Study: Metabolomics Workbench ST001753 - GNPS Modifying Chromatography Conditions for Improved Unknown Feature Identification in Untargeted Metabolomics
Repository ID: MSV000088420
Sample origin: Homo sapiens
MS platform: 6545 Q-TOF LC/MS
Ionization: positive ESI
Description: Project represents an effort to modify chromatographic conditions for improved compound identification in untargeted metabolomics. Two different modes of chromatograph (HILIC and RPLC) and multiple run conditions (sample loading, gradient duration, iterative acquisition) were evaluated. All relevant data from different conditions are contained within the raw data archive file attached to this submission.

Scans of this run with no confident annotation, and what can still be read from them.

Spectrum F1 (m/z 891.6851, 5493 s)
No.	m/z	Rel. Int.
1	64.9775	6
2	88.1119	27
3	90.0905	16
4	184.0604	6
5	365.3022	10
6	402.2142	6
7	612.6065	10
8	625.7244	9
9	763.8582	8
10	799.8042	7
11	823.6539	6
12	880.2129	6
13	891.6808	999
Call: Ion formula C55H96KO6+; adduct and structure open. This ion alone may not settle the call.

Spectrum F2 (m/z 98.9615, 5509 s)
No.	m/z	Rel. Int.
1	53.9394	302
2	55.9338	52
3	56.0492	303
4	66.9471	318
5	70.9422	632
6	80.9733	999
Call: Reads as inorganic or metal-containing ion. Estimated probability 0.80.

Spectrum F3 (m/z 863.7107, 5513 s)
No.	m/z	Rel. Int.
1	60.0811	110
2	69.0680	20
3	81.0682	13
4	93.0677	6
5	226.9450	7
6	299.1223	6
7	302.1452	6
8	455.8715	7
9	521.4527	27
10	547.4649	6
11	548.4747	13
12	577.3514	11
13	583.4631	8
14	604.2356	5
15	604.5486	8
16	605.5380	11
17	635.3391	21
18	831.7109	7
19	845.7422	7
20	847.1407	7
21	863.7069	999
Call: Ion formula C54H96NaO6+; adduct and structure open. This ion alone may not settle the call.
